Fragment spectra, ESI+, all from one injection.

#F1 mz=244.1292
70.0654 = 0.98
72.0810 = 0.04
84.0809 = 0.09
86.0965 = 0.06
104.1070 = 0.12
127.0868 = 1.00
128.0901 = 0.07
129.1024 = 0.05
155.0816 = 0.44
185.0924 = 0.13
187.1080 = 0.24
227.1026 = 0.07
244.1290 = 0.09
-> [M+H]+ of C10H17N3O4; a weak lead is Gly-Pro-Ala, CC(NC(=O)C1CCCN1C(=O)CN)C(=O)O or something close to it. Likely class: Polypeptides. Confidence 0.63. Elutes at 0.3 min.
Possible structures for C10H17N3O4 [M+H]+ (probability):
  Gly-Pro-Ala, CC(NC(=O)C1CCCN1C(=O)CN)C(=O)O (0.63)
  not listed (0.37)

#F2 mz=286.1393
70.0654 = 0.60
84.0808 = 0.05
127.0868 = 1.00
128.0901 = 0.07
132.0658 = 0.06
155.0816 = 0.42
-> [M+H]+ of C12H19N3O5; probably Glycyl-prolyl-hydroxyproline, NCC(=O)N1CCCC1C(=O)N1CC(O)CC1C(=O)O or a near isomer. Likely class: Carboxylic acids and derivatives. Confidence 0.78. Elutes at 0.3 min.
Possible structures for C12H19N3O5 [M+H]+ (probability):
  Glycyl-prolyl-hydroxyproline, NCC(=O)N1CCCC1C(=O)N1CC(O)CC1C(=O)O (0.78)
  Gly-Pro-Hyp, NCC(=O)N1CCCC1C(=O)N1CCC(O)C1C(=O)O (0.03)
  not listed (0.19)

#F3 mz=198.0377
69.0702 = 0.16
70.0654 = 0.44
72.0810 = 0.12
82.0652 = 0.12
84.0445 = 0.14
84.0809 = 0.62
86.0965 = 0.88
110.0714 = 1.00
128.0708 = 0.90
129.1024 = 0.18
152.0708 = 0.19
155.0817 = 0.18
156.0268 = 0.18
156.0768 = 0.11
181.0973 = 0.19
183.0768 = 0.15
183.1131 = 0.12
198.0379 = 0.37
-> Ion formula probably C6H9NNaO5+. Another ion of the same compound would help confirm this. Some main peaks are unassigned, so the spectrum may be mixed. Elutes at 0.3 min.

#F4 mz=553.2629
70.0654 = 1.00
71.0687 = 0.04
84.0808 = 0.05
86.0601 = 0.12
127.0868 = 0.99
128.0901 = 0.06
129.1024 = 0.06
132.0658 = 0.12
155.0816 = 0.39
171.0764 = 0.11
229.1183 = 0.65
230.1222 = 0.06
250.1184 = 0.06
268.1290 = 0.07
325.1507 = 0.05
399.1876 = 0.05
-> [M+H]+ of C24H36N6O9; a weak lead is NCC(=O)N1CCCC1C(=O)N1CC(O)CC1C(=O)NCC(=O)N1CCCC1C(=O)N1CC(O)CC1C(=O)O or something close to it. Confidence 0.52. Elutes at 0.4 min.
Possible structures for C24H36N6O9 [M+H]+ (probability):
  NCC(=O)N1CCCC1C(=O)N1CC(O)CC1C(=O)NCC(=O)N1CCCC1C(=O)N1CC(O)CC1C(=O)O (0.37)
  not listed (0.63)

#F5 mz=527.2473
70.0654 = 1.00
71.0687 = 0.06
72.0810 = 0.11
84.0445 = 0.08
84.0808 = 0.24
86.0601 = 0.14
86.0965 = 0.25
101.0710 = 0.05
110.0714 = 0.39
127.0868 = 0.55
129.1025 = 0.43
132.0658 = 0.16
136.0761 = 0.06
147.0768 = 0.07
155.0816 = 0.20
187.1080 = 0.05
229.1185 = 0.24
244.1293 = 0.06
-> Fragments with one fitting formula: 129.1025 C6H13N2O+, 127.0868 C6H11N2O+, 110.0714 C5H8N3+, 86.0965 C5H12N+, 70.0654 C4H8N+. Often a marker: 110.0714 (histidine immonium), 86.0965 (leucine or isoleucine immonium), 70.0654 (proline immonium); isomers are possible. Elutes at 0.4 min.

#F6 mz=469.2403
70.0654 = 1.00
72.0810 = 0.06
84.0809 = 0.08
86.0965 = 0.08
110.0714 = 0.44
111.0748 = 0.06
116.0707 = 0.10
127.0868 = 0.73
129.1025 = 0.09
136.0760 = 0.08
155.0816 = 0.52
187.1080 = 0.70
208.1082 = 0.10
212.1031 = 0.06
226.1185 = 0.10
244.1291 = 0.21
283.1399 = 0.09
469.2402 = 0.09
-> [M+H]+ of C20H32N6O7; a weak lead is CC(NC(=O)C1CCCN1C(=O)CNC(=O)C(C)NC(=O)C1CCCN1C(=O)CN)C(=O)O or something close to it. Likely class: Polypeptides. Confidence 0.63. Elutes at 0.5 min.
Possible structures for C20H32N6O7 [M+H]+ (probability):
  CC(NC(=O)C1CCCN1C(=O)CNC(=O)C(C)NC(=O)C1CCCN1C(=O)CN)C(=O)O (0.63)
  not listed (0.37)

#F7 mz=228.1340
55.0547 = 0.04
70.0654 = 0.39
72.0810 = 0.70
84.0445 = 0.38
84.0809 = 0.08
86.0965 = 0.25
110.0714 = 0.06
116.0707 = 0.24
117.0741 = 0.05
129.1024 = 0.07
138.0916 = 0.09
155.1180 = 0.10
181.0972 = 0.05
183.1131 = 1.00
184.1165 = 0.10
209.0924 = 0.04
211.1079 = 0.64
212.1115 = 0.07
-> Composition C10H18N3O3+; not identified further. Likely class: Carboxylic acids and derivatives. A better scan would help confirm this. Confidence 0.97. Elutes at 0.5 min.

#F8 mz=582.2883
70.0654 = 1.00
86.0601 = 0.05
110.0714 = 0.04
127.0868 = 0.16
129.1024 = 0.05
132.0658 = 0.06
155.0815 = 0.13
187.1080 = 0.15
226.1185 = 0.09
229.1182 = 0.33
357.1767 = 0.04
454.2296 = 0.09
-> Ion formula probably C25H40N7O9+. Confidence 0.61. Elutes at 0.6 min.

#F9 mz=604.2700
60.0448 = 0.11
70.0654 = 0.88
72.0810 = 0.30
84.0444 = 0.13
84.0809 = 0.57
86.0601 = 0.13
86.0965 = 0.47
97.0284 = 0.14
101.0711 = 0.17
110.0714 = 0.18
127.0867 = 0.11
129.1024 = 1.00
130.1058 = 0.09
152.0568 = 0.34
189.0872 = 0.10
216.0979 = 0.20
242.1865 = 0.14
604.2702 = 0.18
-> Fragments with one fitting formula: 129.1024 C6H13N2O+, 86.0965 C5H12N+, 84.0809 C5H10N+, 72.0810 C4H10N+, 70.0654 C4H8N+. Often a marker: 86.0965 (leucine or isoleucine immonium), 84.0809 (lysine or pipecolate immonium), 70.0654 (proline immonium); isomers are possible. Elutes at 0.6 min.

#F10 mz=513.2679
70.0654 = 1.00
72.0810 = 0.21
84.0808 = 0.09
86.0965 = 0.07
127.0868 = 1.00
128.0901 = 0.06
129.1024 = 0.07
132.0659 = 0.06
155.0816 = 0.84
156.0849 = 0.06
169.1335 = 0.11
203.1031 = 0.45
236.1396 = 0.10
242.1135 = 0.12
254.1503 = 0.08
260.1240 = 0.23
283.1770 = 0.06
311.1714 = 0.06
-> Likely formula C22H36N6O8 ([M+H]+, ion C22H37N6O8+). Confidence 0.76. Elutes at 0.7 min.
Possible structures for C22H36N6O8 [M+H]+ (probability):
  CC(C)C(NC(=O)C1CCCN1C(=O)CN)C(=O)NCC(=O)N1CCCC1C(=O)NC(CO)C(=O)O (0.15)
  CC(NC(=O)C1CC(O)CN1C(=O)CNC(=O)C(NC(=O)C1CCCN1C(=O)CN)C(C)C)C(=O)O (in silico) (0.09)
  not listed (0.76)

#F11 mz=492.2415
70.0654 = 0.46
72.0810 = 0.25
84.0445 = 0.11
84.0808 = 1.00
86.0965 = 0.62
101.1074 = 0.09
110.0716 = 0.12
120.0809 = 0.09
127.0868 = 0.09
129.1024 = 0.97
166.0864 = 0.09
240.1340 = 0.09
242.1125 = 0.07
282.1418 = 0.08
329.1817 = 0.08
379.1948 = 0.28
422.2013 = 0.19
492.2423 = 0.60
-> Fragments with one fitting formula: 129.1024 C6H13N2O+, 86.0965 C5H12N+, 84.0808 C5H10N+, 72.0810 C4H10N+, 70.0654 C4H8N+. Often a marker: 86.0965 (leucine or isoleucine immonium), 84.0808 (lysine or pipecolate immonium), 70.0654 (proline immonium); isomers are possible. Elutes at 0.8 min.

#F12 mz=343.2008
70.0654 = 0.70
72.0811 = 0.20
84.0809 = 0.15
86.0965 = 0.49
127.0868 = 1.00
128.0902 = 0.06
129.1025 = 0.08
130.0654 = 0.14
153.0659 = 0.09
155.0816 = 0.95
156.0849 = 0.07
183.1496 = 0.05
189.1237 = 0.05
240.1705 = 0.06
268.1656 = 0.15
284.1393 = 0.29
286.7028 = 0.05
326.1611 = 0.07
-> Tentative formulas, best first: C20H27N2O3+ (75% of fragment height). Fragments with one fitting formula: 155.0816 C7H11N2O2+, 127.0868 C6H11N2O+, 86.0965 C5H12N+, 72.0811 C4H10N+, 70.0654 C4H8N+. Often a marker: 86.0965 (leucine or isoleucine immonium), 70.0654 (proline immonium); isomers are possible. Elutes at 1.0 min.

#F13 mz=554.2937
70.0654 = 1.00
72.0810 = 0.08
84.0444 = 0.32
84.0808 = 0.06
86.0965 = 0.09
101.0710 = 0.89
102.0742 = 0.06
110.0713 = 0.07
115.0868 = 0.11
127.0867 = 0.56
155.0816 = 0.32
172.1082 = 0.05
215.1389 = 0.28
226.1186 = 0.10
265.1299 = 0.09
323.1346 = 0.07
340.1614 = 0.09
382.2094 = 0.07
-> Ion formula probably C24H40N7O8+. Confidence 0.51. Elutes at 1.2 min.

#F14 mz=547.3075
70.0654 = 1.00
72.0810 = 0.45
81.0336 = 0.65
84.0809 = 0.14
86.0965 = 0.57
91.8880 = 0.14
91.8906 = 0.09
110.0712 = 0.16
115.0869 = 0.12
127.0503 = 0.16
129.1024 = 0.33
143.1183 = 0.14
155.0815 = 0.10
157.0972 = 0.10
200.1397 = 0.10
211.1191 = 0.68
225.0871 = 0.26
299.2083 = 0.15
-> Fragments with one fitting formula: 129.1024 C6H13N2O+, 86.0965 C5H12N+, 81.0336 C5H5O+, 72.0810 C4H10N+, 70.0654 C4H8N+. Often a marker: 86.0965 (leucine or isoleucine immonium), 70.0654 (proline immonium); isomers are possible. Elutes at 1.5 min.

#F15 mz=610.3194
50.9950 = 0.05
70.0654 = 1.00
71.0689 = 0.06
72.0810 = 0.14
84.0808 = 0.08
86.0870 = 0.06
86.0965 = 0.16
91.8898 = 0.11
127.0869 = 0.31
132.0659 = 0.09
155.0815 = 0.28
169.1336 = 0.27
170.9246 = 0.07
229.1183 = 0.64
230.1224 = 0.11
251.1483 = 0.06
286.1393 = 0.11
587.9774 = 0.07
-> Ion formula probably C27H44N7O9+. Another ion of the same compound would help confirm this. Confidence 0.76. Elutes at 1.5 min.

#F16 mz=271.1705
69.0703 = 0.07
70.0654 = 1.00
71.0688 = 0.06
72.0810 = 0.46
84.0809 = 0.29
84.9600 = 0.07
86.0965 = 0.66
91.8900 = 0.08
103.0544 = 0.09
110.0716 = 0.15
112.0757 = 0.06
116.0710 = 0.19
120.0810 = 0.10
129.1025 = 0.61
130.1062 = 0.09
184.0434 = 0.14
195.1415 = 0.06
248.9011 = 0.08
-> Fragments with one fitting formula: 120.0810 C8H10N+, 86.0965 C5H12N+, 84.0809 C5H10N+, 72.0810 C4H10N+, 70.0654 C4H8N+. Often a marker: 86.0965 (leucine or isoleucine immonium), 84.0809 (lysine or pipecolate immonium), 70.0654 (proline immonium); isomers are possible. Elutes at 1.5 min.

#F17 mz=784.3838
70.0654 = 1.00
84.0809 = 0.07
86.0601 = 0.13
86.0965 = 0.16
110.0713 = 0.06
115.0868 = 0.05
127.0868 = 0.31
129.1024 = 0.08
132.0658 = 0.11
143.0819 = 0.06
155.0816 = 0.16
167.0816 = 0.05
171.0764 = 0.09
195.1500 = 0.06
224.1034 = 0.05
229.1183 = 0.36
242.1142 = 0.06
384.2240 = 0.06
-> Fragments with one fitting formula: 132.0658 C5H10NO3+, 127.0868 C6H11N2O+, 86.0965 C5H12N+, 86.0601 C4H8NO+, 70.0654 C4H8N+. Often a marker: 86.0965 (leucine or isoleucine immonium), 70.0654 (proline immonium); isomers are possible. Elutes at 2.1 min.

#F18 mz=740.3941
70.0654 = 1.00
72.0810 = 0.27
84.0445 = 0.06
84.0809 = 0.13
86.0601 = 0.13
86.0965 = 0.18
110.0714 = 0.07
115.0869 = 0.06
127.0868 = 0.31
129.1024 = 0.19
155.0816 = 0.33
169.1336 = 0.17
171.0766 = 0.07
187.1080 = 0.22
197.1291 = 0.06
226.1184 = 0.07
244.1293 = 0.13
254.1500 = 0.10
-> Fragments with one fitting formula: 129.1024 C6H13N2O+, 127.0868 C6H11N2O+, 86.0965 C5H12N+, 72.0810 C4H10N+, 70.0654 C4H8N+. Often a marker: 86.0965 (leucine or isoleucine immonium), 70.0654 (proline immonium); isomers are possible. Elutes at 2.3 min.

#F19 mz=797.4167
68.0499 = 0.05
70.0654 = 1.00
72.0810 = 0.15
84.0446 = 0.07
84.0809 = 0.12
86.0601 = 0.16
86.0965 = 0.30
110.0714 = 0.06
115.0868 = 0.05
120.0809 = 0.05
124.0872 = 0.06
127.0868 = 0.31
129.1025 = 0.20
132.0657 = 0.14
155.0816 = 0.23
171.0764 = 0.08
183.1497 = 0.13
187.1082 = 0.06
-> Fragments with one fitting formula: 155.0816 C7H11N2O2+, 129.1025 C6H13N2O+, 127.0868 C6H11N2O+, 86.0965 C5H12N+, 70.0654 C4H8N+. Often a marker: 86.0965 (leucine or isoleucine immonium), 70.0654 (proline immonium); isomers are possible. Elutes at 2.4 min.

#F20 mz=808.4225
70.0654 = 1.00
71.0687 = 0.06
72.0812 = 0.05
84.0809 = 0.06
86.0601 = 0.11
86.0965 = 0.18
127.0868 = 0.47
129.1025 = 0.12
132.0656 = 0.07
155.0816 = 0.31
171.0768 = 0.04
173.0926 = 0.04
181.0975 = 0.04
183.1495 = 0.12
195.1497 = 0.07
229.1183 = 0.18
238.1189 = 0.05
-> Fragments with one fitting formula: 155.0816 C7H11N2O2+, 129.1025 C6H13N2O+, 127.0868 C6H11N2O+, 86.0965 C5H12N+, 70.0654 C4H8N+. Often a marker: 86.0965 (leucine or isoleucine immonium), 70.0654 (proline immonium); isomers are possible. Elutes at 2.4 min.

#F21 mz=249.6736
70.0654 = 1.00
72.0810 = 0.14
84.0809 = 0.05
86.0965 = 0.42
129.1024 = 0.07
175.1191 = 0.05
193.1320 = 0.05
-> No annotation. Elutes at 2.4 min.

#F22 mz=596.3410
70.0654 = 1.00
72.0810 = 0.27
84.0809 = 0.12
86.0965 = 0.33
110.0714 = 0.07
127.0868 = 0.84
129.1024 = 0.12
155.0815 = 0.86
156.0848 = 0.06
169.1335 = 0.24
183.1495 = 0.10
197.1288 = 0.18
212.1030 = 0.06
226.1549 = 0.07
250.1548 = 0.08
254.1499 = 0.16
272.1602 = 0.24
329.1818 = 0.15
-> Likely formula C27H45N7O8 ([M+H]+, ion C27H46N7O8+). Likely class: Polypeptides. Confidence 0.88. Elutes at 2.5 min.
Possible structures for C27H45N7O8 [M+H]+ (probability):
  CC(C)CC(NC(=O)C1CCCN1C(=O)CN)C(=O)NCC(=O)N1CCCC1C(=O)NC(C(=O)NCC(=O)O)C(C)C (in silico) (0.10)
  not listed (0.90)

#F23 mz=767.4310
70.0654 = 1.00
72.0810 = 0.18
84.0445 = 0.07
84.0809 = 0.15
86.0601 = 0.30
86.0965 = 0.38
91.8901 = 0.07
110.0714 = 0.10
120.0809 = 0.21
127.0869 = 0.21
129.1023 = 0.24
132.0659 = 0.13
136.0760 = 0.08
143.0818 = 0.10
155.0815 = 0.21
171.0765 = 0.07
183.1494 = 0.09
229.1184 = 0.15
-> Fragments with one fitting formula: 129.1023 C6H13N2O+, 127.0869 C6H11N2O+, 86.0965 C5H12N+, 86.0601 C4H8NO+, 70.0654 C4H8N+. Often a marker: 86.0965 (leucine or isoleucine immonium), 70.0654 (proline immonium); isomers are possible. Elutes at 2.5 min.

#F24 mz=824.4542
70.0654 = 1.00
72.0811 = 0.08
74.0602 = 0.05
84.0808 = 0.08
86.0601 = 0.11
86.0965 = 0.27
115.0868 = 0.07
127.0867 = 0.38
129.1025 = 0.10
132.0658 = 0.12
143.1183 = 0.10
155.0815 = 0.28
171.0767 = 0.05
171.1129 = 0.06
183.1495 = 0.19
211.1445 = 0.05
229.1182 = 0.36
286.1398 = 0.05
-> Fragments with one fitting formula: 132.0658 C5H10NO3+, 127.0867 C6H11N2O+, 86.0965 C5H12N+, 86.0601 C4H8NO+, 70.0654 C4H8N+. Often a marker: 86.0965 (leucine or isoleucine immonium), 70.0654 (proline immonium); isomers are possible. Elutes at 2.6 min.

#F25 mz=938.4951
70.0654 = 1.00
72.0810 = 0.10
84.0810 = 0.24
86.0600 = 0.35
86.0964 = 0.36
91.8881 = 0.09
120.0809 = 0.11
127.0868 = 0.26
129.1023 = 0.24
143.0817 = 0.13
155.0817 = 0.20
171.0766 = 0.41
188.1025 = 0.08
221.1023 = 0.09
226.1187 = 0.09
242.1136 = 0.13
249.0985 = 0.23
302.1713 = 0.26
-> Fragments with one fitting formula: 171.0766 C7H11N2O3+, 127.0868 C6H11N2O+, 86.0964 C5H12N+, 86.0600 C4H8NO+, 70.0654 C4H8N+. Often a marker: 86.0964 (leucine or isoleucine immonium), 70.0654 (proline immonium); isomers are possible. Elutes at 2.7 min.

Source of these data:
Species: Clostridium perfringes
Mass spectrometer: Q Exactive
Preparation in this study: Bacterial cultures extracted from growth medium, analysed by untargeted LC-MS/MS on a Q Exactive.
Sample metadata: material: bacterial culture; treatment: no bile acids (control); strain: G000013285 | Clostridium perfringens ATCC 13124; time: 72 h
Project: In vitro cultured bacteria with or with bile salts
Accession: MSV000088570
